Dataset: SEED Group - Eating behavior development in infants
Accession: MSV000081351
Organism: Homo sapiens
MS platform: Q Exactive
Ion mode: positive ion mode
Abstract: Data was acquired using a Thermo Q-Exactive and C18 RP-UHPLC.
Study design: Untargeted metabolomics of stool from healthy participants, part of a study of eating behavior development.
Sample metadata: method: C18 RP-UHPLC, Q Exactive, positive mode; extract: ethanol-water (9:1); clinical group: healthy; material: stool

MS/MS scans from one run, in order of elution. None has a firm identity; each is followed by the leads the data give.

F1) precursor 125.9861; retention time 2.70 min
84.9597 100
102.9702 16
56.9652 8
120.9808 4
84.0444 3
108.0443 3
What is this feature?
Reads as calcium adduct ion (CaC3H4NO2+). Confidence 0.65.

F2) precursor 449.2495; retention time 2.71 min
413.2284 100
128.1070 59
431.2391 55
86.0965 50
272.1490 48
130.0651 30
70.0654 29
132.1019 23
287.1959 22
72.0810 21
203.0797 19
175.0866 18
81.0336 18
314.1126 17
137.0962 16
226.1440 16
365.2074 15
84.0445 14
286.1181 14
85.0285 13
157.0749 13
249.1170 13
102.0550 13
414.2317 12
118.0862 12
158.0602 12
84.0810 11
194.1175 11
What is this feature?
C20H37N2O9+; most likely C20H36N2O9 as [M+H]+. No structure assigned. This scan alone may not settle the call. Confidence 0.75.
Assigned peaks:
431.2391 C20H35N2O8+ (H2O lost)
413.2284 C20H33N2O7+ (2 H2O lost)
365.2074 C19H29N2O5+ (CH8O4 lost)
287.1959 C14H27N2O4+
286.1181 C17H18O4+•
272.1490 C13H22NO5+
226.1440 C12H20NO3+
194.1175 C11H16NO2+
175.0866 C10H11N2O+
158.0602 C10H8NO+
137.0962 C9H13O+
132.1019 C6H14NO2+
130.0651 C9H8N+
128.1070 C7H14NO+
118.0862 C5H12NO2+
102.0550 C4H8NO2+
86.0965 C5H12N+
85.0285 C4H5O2+
84.0810 C5H10N+
84.0445 C4H6NO+
81.0336 C5H5O+
72.0810 C4H10N+
70.0654 C4H8N+

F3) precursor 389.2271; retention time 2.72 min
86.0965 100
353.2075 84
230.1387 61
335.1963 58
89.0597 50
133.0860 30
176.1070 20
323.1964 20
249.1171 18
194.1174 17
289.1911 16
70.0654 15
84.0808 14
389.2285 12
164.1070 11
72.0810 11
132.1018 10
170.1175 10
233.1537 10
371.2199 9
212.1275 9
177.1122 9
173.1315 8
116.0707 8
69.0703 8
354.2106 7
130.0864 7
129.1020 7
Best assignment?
Precursor loses 2 H2O to 353.2075, 3 H2O to 335.1963. Ranked ion formulas (unconfirmed): C18H33N2O7+ 0.65. Top candidate: [M+H]+ of C18H32N2O7. Assuming C18H33N2O7+: main product ions: 353.2075 C18H29N2O5+, 335.1963 C18H27N2O4+, 323.1964 C17H27N2O4+, 289.1911 C17H25N2O2+, 233.1537 C15H21O2+, 230.1387 C11H20NO4+, 212.1275 C11H18NO3+, 194.1174 C11H16NO2+, 176.1070 C11H14NO+, 173.1315 C13H17+, 170.1175 C9H16NO2+, 164.1070 C10H14NO+, 132.1018 C6H14NO2+, 130.0864 C6H12NO2+, 129.1020 C6H13N2O+, 116.0707 C5H10NO2+, 89.0597 C4H9O2+, 86.0965 C5H12N+, 84.0808 C5H10N+, 72.0810 C4H10N+, 70.0654 C4H8N+, 69.0703 C5H9+. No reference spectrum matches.

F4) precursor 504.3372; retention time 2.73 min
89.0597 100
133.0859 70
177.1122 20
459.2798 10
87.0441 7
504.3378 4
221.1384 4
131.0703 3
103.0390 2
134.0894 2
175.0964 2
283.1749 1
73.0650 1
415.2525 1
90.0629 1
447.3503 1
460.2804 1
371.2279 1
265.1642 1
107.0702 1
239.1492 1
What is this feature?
[M+NH4]+ of C22H46O11; best candidate, uncertain: CCOCCOCCOCCOCCOCCOCCOCCOCCOCCOCCO. Confidence 0.64.
Assigned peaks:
504.3378 C22H50NO11+ (precursor)
459.2798 C20H43O11+ (C2H7N lost)
177.1122 C8H17O4+
89.0597 C4H9O2+
87.0441 C4H7O2+
Candidates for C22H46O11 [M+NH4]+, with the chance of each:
CCOCCOCCOCCOCCOCCOCCOCCOCCOCCOCCO 0.64
OCCOCCOCCOCCOCCCCOCCOCCOCCOCCOCCO 0.03
none of these 0.33

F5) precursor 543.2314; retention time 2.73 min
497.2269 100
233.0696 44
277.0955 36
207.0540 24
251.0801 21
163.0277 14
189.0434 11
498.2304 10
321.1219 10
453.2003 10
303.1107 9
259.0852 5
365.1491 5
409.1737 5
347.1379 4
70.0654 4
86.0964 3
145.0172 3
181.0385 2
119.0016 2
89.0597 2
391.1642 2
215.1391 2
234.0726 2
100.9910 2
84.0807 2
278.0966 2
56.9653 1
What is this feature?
Tentative composition C26H36N2NaO9+. This ion alone may not settle the call. Confidence 0.60.
Assigned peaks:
497.2269 C25H34N2NaO7+ (CH2O2 lost)
321.1219 C17H18N2NaO3+
303.1107 C17H16N2NaO2+
189.0434 C11H6N2Na+

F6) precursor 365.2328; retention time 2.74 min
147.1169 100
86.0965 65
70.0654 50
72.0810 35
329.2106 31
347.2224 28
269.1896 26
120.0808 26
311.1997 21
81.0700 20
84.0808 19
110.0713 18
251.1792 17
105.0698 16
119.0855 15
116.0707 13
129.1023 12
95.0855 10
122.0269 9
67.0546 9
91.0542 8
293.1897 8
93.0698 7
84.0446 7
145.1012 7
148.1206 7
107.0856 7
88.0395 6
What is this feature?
Precursor loses H2O to 347.2224, 2 H2O to 329.2106. Small ions: 147.1169 C11H15+, 145.1012 C11H13+, 120.0808 C8H10N+, 119.0855 C9H11+, 116.0707 C5H10NO2+, 107.0856 C8H11+, 105.0698 C8H9+, 95.0855 C7H11+, 93.0698 C7H9+, 91.0542 C7H7+, 88.0395 C3H6NO2+, 86.0965 C5H12N+, 84.0808 C5H10N+, 84.0446 C4H6NO+, 81.0700 C6H9+, 72.0810 C4H10N+, 70.0654 C4H8N+, 67.0546 C5H7+. Ranked ion formulas (unconfirmed): C22H29N4O+ 0.38. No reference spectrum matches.

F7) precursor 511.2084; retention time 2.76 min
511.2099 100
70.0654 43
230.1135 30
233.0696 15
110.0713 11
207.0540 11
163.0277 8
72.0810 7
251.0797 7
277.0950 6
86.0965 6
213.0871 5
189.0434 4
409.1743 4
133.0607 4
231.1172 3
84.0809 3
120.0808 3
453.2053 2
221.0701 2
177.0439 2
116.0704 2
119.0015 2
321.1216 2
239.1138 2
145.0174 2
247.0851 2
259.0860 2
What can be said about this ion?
Small ions: 120.0808 C8H10N+, 86.0965 C5H12N+, 84.0809 C5H10N+, 72.0810 C4H10N+, 70.0654 C4H8N+. No confident formula. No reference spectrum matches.

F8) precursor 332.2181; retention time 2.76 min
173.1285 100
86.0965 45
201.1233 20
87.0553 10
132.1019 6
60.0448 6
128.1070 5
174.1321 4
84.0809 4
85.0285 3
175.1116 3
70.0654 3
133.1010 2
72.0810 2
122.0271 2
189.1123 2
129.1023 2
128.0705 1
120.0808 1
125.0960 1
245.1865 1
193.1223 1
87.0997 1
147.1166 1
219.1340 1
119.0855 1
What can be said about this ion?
Tentatively Ser-Ile-Leu, CCC(C)C(NC(=O)C(N)CO)C(=O)NC(CC(C)C)C(=O)O or a related isomer (C15H29N3O5, [M+H]+). Confidence 0.51.
Assigned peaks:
201.1233 C9H17N2O3+
173.1285 C8H17N2O2+
132.1019 C6H14NO2+
128.1070 C7H14NO+
87.0553 C3H7N2O+
86.0965 C5H12N+
60.0448 C2H6NO+
Candidates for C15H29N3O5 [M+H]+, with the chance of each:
Ser-Ile-Ile, CCC(C)C(NC(=O)C(NC(=O)C(N)CO)C(C)CC)C(=O)O 0.16
Ser-Ile-Leu, CCC(C)C(NC(=O)C(N)CO)C(=O)NC(CC(C)C)C(=O)O 0.10
Ser-Leu-Leu, CC(C)CC(NC(=O)C(CC(C)C)NC(=O)C(N)CO)C(=O)O 0.04
Ser-Leu-Ile, CCC(C)C(NC(=O)C(CC(C)C)NC(=O)C(N)CO)C(=O)O 0.04
none of these 0.66

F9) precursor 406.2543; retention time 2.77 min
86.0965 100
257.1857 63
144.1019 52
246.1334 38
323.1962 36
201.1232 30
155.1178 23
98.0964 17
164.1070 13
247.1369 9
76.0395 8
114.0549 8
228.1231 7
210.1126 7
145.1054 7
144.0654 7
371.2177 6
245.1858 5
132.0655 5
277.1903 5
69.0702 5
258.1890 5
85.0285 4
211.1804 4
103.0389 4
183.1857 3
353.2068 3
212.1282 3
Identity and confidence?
Tentative composition C18H36N3O7+. Confidence 0.50.
Assigned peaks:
371.2177 C18H31N2O6+ (H2O + NH3 lost)
323.1962 C17H27N2O4+ (CH9NO3 lost)
277.1903 C16H25N2O2+
257.1857 C13H25N2O3+
246.1334 C11H20NO5+
245.1858 C12H25N2O3+
228.1231 C11H18NO4+
211.1804 C12H23N2O+
210.1126 C11H16NO3+
201.1232 C9H17N2O3+
164.1070 C10H14NO+
155.1178 C8H15N2O+
144.1019 C7H14NO2+
144.0654 C6H10NO3+
132.0655 C5H10NO3+
114.0549 C5H8NO2+
98.0964 C6H12N+
86.0965 C5H12N+
85.0285 C4H5O2+
76.0395 C2H6NO2+
69.0702 C5H9+

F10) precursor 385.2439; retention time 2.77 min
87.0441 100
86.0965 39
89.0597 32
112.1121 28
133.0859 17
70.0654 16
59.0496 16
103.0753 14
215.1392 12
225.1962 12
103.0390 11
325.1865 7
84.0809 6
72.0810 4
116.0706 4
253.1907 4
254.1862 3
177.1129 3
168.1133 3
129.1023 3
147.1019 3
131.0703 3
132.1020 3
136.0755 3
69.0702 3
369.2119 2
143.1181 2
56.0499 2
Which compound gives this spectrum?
Small ions: 112.1121 C7H14N+, 103.0390 C4H7O3+, 89.0597 C4H9O2+, 87.0441 C4H7O2+, 86.0965 C5H12N+, 84.0809 C5H10N+, 70.0654 C4H8N+, 59.0496 C3H7O+. Ranked ion formulas (unconfirmed): C18H33N4O5+ 0.32. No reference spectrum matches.

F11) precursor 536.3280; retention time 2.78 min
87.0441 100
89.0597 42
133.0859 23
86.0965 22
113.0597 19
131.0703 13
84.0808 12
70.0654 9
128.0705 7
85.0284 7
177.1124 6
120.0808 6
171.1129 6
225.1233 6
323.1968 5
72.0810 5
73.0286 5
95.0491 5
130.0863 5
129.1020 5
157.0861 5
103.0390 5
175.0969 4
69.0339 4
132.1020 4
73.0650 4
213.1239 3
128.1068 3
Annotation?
Tentative composition C22H50NO13+. Confidence 0.84.
Assigned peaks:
177.1124 C8H17O4+
175.0969 C8H15O4+
157.0861 C8H13O3+
131.0703 C6H11O3+
113.0597 C6H9O2+
103.0390 C4H7O3+
95.0491 C6H7O+
89.0597 C4H9O2+
87.0441 C4H7O2+
85.0284 C4H5O2+
73.0286 C3H5O2+

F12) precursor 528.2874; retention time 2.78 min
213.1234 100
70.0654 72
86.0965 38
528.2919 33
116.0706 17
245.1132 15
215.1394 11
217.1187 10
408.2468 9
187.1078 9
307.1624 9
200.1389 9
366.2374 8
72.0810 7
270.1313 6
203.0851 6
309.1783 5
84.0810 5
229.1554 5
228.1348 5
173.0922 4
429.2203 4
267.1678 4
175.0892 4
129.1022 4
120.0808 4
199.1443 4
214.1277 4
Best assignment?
Small ions: 116.0706 C5H10NO2+, 86.0965 C5H12N+, 84.0810 C5H10N+, 72.0810 C4H10N+, 70.0654 C4H8N+. No confident formula. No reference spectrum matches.

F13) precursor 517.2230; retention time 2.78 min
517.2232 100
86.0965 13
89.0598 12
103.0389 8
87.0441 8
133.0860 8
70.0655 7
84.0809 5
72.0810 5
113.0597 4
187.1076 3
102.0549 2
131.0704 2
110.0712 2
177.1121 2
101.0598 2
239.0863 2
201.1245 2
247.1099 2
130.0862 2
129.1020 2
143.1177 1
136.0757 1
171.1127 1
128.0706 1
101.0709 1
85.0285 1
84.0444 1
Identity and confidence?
Small ions: 131.0704 C6H11O3+, 103.0389 C4H7O3+, 102.0549 C4H8NO2+, 101.0709 C4H9N2O+, 89.0598 C4H9O2+, 87.0441 C4H7O2+, 86.0965 C5H12N+, 85.0285 C4H5O2+, 84.0809 C5H10N+, 84.0444 C4H6NO+, 72.0810 C4H10N+, 70.0655 C4H8N+. Ranked ion formulas (unconfirmed): C19H37N2O14+ 0.21. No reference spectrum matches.

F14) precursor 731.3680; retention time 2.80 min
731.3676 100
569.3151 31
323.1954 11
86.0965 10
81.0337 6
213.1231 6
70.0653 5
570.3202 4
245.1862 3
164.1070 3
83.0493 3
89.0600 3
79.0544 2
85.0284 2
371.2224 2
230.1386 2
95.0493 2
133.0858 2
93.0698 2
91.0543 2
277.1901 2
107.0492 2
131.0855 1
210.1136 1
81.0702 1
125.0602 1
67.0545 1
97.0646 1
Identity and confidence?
Precursor loses C6H10O5 to 569.3151. Small ions: 95.0493 C6H7O+, 93.0698 C7H9+, 91.0543 C7H7+, 89.0600 C4H9O2+, 86.0965 C5H12N+, 85.0284 C4H5O2+, 81.0337 C5H5O+, 79.0544 C6H7+, 70.0653 C4H8N+. No confident formula. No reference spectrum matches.

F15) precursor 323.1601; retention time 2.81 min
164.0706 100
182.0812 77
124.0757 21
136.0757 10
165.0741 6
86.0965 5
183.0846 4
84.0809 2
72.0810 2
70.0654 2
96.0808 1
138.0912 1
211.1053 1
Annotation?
Tentative composition C16H23N2O5+. Confidence 0.51.
Assigned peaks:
182.0812 C9H12NO3+
164.0706 C9H10NO2+
136.0757 C8H10NO+
124.0757 C7H10NO+
86.0965 C5H12N+

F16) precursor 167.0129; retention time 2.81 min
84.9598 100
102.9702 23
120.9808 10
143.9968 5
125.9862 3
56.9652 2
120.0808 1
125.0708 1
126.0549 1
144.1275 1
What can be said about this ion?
Reads as inorganic or metal-containing ion. Confidence 0.80.

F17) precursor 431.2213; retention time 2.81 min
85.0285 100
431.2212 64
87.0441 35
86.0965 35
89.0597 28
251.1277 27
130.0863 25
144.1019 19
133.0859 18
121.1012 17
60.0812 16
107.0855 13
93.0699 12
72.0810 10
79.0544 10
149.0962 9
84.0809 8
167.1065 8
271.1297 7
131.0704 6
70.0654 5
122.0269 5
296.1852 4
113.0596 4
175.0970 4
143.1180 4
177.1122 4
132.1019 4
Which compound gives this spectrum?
Small ions: 131.0704 C6H11O3+, 107.0855 C8H11+, 93.0699 C7H9+, 89.0597 C4H9O2+, 87.0441 C4H7O2+, 86.0965 C5H12N+, 85.0285 C4H5O2+, 84.0809 C5H10N+, 79.0544 C6H7+, 72.0810 C4H10N+, 70.0654 C4H8N+, 60.0812 C3H10N+. No confident formula. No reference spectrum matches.

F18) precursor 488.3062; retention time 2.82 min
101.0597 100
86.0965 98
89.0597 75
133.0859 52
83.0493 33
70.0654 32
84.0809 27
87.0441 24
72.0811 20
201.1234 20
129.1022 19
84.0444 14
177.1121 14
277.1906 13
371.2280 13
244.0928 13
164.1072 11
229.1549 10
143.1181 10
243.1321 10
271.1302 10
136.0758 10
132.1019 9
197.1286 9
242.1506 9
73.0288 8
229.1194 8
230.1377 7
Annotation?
Tentative composition C21H46NO11+. This scan alone may not settle the call. Confidence 0.89.
Assigned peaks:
371.2280 C16H35O9+
244.0928 C11H16O6+•
230.1377 C11H20NO4+
177.1121 C8H17O4+
164.1072 C10H14NO+
101.0597 C5H9O2+
89.0597 C4H9O2+
87.0441 C4H7O2+
83.0493 C5H7O+
73.0288 C3H5O2+

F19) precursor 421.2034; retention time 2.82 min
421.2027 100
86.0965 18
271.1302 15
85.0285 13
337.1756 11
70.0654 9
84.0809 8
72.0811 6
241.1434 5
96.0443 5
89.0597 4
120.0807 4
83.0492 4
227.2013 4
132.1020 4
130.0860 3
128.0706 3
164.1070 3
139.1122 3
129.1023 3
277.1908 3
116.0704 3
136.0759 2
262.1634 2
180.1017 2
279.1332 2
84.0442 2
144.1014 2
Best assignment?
Small ions: 139.1122 C9H15O+, 136.0759 C8H10NO+, 120.0807 C8H10N+, 116.0704 C5H10NO2+, 89.0597 C4H9O2+, 86.0965 C5H12N+, 85.0285 C4H5O2+, 84.0809 C5H10N+, 84.0442 C4H6NO+, 72.0811 C4H10N+, 70.0654 C4H8N+. No confident formula. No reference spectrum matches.
